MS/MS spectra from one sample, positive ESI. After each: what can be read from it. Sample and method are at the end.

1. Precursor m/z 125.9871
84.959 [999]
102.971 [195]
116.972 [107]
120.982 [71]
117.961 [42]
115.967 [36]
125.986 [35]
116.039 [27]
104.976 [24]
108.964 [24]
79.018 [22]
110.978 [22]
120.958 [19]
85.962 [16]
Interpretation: Reads as inorganic or metal-containing ion. Confidence 0.80. tR 14.8 min.

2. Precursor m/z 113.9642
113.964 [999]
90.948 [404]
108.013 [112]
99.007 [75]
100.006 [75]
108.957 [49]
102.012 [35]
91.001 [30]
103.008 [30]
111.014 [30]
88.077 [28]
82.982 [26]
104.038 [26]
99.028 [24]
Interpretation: Reads as iron adduct ion (FeC2H4NO+). A better scan would help confirm this. Confidence 0.94. tR 14.8 min.

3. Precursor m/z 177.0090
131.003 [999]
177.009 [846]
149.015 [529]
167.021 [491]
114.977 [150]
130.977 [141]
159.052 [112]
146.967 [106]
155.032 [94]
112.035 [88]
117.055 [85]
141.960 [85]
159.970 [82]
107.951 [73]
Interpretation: Reads as metal adduct ion. A better scan would help confirm this. Confidence 0.95. tR 14.8 min.

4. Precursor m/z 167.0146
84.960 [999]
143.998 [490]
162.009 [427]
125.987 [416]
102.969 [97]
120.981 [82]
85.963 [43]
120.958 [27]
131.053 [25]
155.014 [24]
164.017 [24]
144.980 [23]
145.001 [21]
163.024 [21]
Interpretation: Reads as manganese adduct ion (MnC6H10NO+). Confidence 0.63. tR 14.8 min.

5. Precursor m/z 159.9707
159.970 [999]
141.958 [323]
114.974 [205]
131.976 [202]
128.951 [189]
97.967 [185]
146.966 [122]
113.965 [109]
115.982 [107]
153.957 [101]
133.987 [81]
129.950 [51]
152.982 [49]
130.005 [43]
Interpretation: Reads as inorganic or metal-containing ion. Confidence 0.80. tR 14.9 min.

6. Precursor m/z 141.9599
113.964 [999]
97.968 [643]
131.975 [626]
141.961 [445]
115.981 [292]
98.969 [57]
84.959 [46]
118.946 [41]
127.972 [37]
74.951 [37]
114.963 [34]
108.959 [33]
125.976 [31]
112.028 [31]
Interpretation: Reads as inorganic or metal-containing ion. Confidence 0.80. tR 14.9 min.

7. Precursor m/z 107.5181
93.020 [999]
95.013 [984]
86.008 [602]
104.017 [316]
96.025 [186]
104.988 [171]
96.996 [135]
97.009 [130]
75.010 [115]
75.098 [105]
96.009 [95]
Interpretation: No formula scored well. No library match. tR 14.9 min.

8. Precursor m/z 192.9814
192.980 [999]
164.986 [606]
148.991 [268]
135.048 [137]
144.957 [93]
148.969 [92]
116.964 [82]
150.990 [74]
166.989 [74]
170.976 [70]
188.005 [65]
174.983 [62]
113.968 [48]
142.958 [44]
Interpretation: Reads as inorganic or metal-containing ion. A better scan would help confirm this. Confidence 0.78. tR 14.9 min.

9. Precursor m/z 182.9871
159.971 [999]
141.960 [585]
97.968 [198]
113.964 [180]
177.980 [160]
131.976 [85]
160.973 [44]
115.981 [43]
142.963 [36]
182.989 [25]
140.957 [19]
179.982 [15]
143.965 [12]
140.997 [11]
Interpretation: Reads as inorganic or metal-containing ion. Confidence 0.80. tR 14.9 min.

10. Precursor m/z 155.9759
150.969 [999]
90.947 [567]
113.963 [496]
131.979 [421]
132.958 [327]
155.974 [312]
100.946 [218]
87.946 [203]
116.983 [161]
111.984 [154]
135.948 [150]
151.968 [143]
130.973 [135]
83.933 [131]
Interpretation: Reads as iron adduct ion (FeC4H6NO2+). A better scan would help confirm this. Confidence 0.95. tR 15.0 min.

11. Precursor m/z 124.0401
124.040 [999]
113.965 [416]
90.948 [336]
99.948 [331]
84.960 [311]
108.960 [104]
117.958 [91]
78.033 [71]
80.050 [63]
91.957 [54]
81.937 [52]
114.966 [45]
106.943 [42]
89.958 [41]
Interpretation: Reads as inorganic or metal-containing ion. Confidence 0.80. tR 15.0 min.

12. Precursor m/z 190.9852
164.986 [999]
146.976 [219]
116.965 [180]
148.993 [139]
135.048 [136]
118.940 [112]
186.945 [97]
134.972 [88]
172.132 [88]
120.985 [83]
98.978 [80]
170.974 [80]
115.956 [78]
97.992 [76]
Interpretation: Reads as inorganic or metal-containing ion. A better scan would help confirm this. Confidence 0.71. tR 15.0 min.

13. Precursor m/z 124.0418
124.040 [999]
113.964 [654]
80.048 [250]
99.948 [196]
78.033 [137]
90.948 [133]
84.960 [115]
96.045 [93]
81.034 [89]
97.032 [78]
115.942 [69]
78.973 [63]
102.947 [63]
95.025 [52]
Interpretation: Reads as inorganic or metal-containing ion. A better scan would help confirm this. Confidence 0.78. tR 15.0 min.

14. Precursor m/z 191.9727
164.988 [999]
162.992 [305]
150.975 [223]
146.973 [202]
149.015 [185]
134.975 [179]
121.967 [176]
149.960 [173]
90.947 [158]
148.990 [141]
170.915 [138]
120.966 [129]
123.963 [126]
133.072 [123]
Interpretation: Reads as inorganic or metal-containing ion. A better scan would help confirm this. Confidence 0.78. tR 15.0 min.

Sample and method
Organism: Mus musculus
MS platform: maXis
Preparation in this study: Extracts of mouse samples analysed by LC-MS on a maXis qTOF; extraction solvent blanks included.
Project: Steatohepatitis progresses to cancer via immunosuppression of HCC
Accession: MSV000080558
